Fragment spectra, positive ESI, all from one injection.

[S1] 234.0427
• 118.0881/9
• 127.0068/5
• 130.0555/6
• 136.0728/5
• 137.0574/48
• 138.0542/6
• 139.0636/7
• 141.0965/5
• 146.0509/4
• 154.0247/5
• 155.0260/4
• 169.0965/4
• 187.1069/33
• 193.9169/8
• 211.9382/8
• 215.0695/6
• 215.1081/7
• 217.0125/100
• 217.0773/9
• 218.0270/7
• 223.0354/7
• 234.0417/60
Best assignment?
The ion is C8H12NO5S+. A better scan would help confirm this. RT 0.4 min.
Peaks:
  136.0728 C8H10NO+ (loss of H2O4S)
  137.0574 C8H9O2+ (loss of H3NO3S)
  138.0542 C7H8NO2+ (loss of CH4O3S)
  217.0125 C8H9O5S+ (loss of NH3)
  234.0417 C8H12NO5S+ (precursor)

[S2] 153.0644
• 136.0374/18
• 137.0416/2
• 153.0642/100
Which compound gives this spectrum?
Likely formula C7H8N2O2 ([M+H]+, ion C7H9N2O2+). A better scan would help confirm this. RT 0.4 min.
Peaks:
  136.0374 C7H6NO2+ (loss of NH3)
  153.0642 C7H9N2O2+ (precursor)
Candidates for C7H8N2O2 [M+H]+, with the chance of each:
  25% N1-Methyl-4-pyridone-3-carboxamide, Cn1ccc(=O)c(C(N)=O)c1
  3% 1,5,6,7-tetrahydrocyclopenta[d]pyrimidine-2,4-dione, O=c1[nH]c2c(c(=O)[nH]1)CCC2
  72% something else

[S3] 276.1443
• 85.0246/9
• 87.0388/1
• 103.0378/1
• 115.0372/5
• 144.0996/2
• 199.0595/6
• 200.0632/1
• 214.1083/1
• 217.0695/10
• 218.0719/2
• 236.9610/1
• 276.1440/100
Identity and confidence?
A weak lead: CAR 5:1;O2, C12H21NO6, [M+H]+. RT 0.4 min.
Peaks:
  103.0378 C4H7O3+
  115.0372 C5H7O3+
  144.0996 C7H14NO2+
  199.0595 C9H11O5+ (loss of C3H11NO)
  217.0695 C9H13O6+ (loss of C3H9N)
  276.1440 C12H22NO6+ (precursor)

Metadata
Organism: Homo sapiens
MS platform: maXis
Clinical group: healthy
Material: urine
Study: DrugMetabolism
